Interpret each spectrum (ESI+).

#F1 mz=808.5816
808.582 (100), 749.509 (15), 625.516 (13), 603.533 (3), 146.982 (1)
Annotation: Ion formula probably C44H84NNaO8P+. Class: Glycerophospholipids. tR 422 s.
Peaks: 146.982 C2H5NaO4P+; 749.509 C41H75NaO8P+ (loss of C3H9N); 808.582 C44H84NNaO8P+ precursor

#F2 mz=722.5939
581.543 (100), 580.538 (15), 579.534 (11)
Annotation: Ion formula probably C40H83NO7P+. What was isolated is the M+2 isotope of that ion. tR 437 s.

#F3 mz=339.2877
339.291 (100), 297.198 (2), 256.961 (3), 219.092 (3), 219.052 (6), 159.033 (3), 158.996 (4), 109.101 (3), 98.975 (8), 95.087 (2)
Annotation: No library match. No confident formula. Small ions: 109.101 C8H13+. tR 444 s.

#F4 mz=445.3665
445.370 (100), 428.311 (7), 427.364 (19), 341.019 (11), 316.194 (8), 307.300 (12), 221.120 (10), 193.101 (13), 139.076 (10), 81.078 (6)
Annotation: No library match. No confident formula. Small ions: 139.076 C8H11O2+. tR 446 s.

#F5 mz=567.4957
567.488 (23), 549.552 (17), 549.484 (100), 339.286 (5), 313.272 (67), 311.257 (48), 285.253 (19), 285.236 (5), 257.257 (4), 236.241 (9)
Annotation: Ion formula C35H67O5+; adduct and structure open. This scan alone may not settle the call. tR 447 s.

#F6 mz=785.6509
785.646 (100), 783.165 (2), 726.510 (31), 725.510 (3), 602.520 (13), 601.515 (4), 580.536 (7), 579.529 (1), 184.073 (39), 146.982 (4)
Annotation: Ion formula probably C45H90N2O6P+. This ion alone may not settle the call. tR 448 s.

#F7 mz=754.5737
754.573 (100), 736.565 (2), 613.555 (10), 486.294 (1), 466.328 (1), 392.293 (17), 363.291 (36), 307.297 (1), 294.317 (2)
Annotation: Tentatively the lipid PE O-38:4 (C43H80NO7P, [M+H]+). tR 452 s.
Peaks: 363.291 C23H39O3+; 466.328 C23H49NO6P+; 613.555 C41H73O3+ (loss of C2H8NO4P); 736.565 C43H79NO6P+ (loss of H2O); 754.573 C43H81NO7P+ precursor

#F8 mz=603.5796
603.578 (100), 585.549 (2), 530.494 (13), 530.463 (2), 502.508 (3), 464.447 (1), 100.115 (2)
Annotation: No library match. Tentative formulas, best first: C39H75N2O2+ 0.58. If right, neutral C39H74N2O2, [M+H]+. Assuming C39H75N2O2+: main product ions: 530.494 C35H64NO2+, 464.447 C30H58NO2+. tR 455 s.

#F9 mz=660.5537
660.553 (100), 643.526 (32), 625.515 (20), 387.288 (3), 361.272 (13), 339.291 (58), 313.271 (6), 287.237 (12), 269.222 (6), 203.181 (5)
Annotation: Ion formula probably C39H75NNaO5+. This ion alone may not settle the call. tR 458 s.
Peaks: 287.237 C20H31O+; 339.291 C21H39O3+; 387.288 C23H40NaO3+; 643.526 C39H72NaO5+ (loss of NH3); 660.553 C39H75NNaO5+ precursor

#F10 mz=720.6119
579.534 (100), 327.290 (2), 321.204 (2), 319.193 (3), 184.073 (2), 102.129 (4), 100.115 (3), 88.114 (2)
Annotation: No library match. Tentative formulas, best first: C44H82NO6+ 0.70. If right, neutral C44H78O6, [M+NH4]+. tR 460 s.

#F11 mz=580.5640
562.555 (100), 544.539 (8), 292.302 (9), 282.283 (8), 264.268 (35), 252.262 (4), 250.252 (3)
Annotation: Tentatively the lipid Cer 37:1;O2 (C37H73NO3, [M+H]+). tR 462 s.
Peaks: 264.268 C18H34N+; 292.302 C20H38N+; 562.555 C37H72NO2+ (loss of H2O)

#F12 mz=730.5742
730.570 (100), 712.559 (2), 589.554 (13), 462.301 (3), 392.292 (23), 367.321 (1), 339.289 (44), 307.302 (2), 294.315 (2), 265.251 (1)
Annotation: Tentatively the lipid PE O-36:2 (C41H80NO7P, [M+H]+). tR 466 s.
Peaks: 294.315 C20H40N+; 339.289 C21H39O3+; 392.292 C20H43NO4P+; 589.554 C39H73O3+ (loss of C2H8NO4P); 730.570 C41H81NO7P+ precursor

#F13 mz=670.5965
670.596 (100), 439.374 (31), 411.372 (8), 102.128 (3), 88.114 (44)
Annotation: Ion formula probably C40H80NO6+. tR 467 s.

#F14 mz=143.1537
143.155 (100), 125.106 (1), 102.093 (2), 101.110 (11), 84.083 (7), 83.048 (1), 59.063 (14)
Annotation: Ion formula probably C8H19N2+. This spectrum alone may not be enough to confirm it. tR 469 s.

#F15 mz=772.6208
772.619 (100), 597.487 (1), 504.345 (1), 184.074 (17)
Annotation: Likely the lipid PC O-36:2 (C44H86NO7P, [M+H]+). tR 471 s.
Peaks: 184.074 C5H15NO4P+; 504.345 C26H51NO6P+; 772.619 C44H87NO7P+ precursor

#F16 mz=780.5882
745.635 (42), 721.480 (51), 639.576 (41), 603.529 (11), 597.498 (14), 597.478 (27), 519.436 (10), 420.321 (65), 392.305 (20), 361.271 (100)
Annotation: Ion formula C45H83NO7P+; adduct and structure open. tR 473 s.

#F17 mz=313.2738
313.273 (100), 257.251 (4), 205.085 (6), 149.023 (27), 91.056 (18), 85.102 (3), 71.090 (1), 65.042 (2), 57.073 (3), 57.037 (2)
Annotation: Ion formula probably C19H37O3+. May be an in-source fragment. tR 475 s.

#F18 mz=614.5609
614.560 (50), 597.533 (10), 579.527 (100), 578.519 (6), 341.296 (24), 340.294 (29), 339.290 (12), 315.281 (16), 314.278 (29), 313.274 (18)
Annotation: Ion formula C37H74NO5+; adduct and structure open. What was isolated is the M+2 isotope of that ion. tR 478 s.

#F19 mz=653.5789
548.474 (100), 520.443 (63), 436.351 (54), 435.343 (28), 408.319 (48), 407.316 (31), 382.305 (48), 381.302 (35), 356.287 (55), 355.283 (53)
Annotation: Ion formula C39H77N2O5+; adduct and structure open. This ion alone may not settle the call. tR 478 s.

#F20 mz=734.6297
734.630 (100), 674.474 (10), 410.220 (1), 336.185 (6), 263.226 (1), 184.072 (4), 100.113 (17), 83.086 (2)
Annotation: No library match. No confident formula. Small ions: 100.113 C6H14N+, 83.086 C6H11+. tR 481 s.

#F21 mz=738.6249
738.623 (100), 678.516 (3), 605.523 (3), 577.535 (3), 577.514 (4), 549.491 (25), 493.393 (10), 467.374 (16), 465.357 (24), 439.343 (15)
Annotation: Ion formula probably C44H84NO7+. tR 481 s.
Peaks: 439.343 C26H47O5+; 465.357 C28H49O5+; 467.374 C28H51O5+; 549.491 C35H65O4+ (loss of C9H19NO3); 577.535 C41H69O+ (loss of C3H15NO6); 738.623 C44H84NO7+ precursor

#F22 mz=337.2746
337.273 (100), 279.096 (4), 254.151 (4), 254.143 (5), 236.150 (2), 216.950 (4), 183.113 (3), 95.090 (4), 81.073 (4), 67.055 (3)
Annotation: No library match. No confident formula. tR 482 s.

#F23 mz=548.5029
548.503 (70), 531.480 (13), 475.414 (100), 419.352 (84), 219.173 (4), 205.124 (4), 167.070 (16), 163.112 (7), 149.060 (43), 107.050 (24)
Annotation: [M+NH4]+ of C35H62O3; probably Irganox 1076, CCCCCCCCCCCCCCCCCCOC(=O)CCc1cc(C(C)(C)C)c(O)c(C(C)(C)C)c1 or a near isomer. Class: Fatty Acyls. tR 487 s.
Peaks: 107.050 C7H7O+; 149.060 C9H9O2+; 163.112 C11H15O+; 167.070 C9H11O3+; 419.352 C27H47O3+ (loss of C8H19N); 475.414 C31H55O3+ (loss of C4H11N); 531.480 C35H63O3+ (loss of NH3); 548.503 C35H66NO3+ precursor
Possible structures for C35H62O3 [M+NH4]+ (probability): 0.43 Irganox 1076, CCCCCCCCCCCCCCCCCCOC(=O)CCc1cc(C(C)(C)C)c(O)c(C(C)(C)C)c1; 0.03 octadecyl 3-(2,3-ditert-butyl-4-hydroxyphenyl)propanoate, CCCCCCCCCCCCCCCCCCOC(=O)CCc1ccc(O)c(C(C)(C)C)c1C(C)(C)C; 0.54 none of these

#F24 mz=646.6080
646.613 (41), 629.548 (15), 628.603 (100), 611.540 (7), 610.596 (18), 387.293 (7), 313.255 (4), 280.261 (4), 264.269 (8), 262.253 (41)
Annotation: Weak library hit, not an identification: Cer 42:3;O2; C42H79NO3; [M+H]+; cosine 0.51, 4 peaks. Tentative formulas, best first: C42H80NO3+ 0.32. Losses from the precursor: H2O to 628.603. tR 488 s.

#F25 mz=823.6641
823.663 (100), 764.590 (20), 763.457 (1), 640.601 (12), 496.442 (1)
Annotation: Likely formula C46H93N2O6P ([M+Na]+, ion C46H93N2NaO6P+). tR 489 s.
Peaks: 764.590 C43H84NNaO6P+ (loss of C3H9N); 823.663 C46H93N2NaO6P+ precursor

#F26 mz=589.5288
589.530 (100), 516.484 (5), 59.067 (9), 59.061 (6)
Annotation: Ion formula probably C37H69N2O3+. This ion alone may not settle the call. tR 493 s.

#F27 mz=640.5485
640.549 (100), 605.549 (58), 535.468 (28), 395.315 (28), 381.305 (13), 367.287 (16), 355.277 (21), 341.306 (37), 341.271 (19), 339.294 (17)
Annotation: Ion formula probably C38H74NO6+. tR 493 s.

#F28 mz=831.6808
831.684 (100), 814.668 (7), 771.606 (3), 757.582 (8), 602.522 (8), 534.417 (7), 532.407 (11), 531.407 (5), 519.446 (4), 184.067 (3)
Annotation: Ion formula probably C50H91N2O7+. This ion alone may not settle the call. tR 494 s.
Peaks: 531.407 C33H55O5+; 534.417 C32H56NO5+; 757.582 C46H79NO7+•; 831.684 C50H91N2O7+ precursor

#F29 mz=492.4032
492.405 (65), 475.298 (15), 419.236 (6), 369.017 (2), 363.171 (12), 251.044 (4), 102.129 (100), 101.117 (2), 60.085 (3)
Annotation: Ion formula probably C30H54NO4+. This scan alone may not settle the call. tR 495 s.

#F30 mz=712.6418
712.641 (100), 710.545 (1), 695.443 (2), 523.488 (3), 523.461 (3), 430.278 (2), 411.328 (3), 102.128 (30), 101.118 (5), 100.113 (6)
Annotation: Ion formula probably C43H86NO6+. tR 496 s.
Peaks: 100.113 C6H14N+; 102.128 C6H16N+; 712.641 C43H86NO6+ precursor

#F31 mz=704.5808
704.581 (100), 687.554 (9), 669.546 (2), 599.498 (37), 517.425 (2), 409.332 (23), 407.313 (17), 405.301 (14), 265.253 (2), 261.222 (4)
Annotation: Ion formula C43H78NO6+; adduct and structure open. tR 498 s.

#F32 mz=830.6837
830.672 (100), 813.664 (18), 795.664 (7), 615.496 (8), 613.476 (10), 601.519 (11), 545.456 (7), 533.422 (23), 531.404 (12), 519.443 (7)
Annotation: Likely formula C51H88O7 ([M+NH4]+, ion C51H92NO7+). Class: Glycerolipids. tR 502 s.
Peaks: 519.443 C33H59O4+; 531.404 C33H55O5+; 533.422 C33H57O5+; 545.456 C35H61O4+; 601.519 C39H69O4+; 615.496 C39H67O5+; 813.664 C51H89O7+ (loss of NH3)

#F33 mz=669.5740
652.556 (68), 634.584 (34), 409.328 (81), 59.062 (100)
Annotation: Ion formula C39H77N2O6+; adduct and structure open. This ion alone may not settle the call. tR 504 s.

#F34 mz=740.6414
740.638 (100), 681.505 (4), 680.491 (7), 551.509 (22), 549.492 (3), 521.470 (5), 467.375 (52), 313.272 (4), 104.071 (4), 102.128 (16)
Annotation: Ion formula probably C44H86NO7+. Class: Glycerolipids. This scan alone may not settle the call. tR 504 s.
Peaks: 467.375 C28H51O5+; 740.638 C44H86NO7+ precursor

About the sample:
Species: Homo sapiens
Study design: Study of how chronic exercise training and an acute exercise session affect metabolic risk factors and adipose tissue in overweight adults. Adipose tissue was sampled before and one hour after a 1 h exercise session. Pooled plasma, lipid standards and experiment pools serve as controls.
Treatment: one hour after acute exercise
Method: QTOF positive mode
Material: subcutaneous adipose tissue
Study: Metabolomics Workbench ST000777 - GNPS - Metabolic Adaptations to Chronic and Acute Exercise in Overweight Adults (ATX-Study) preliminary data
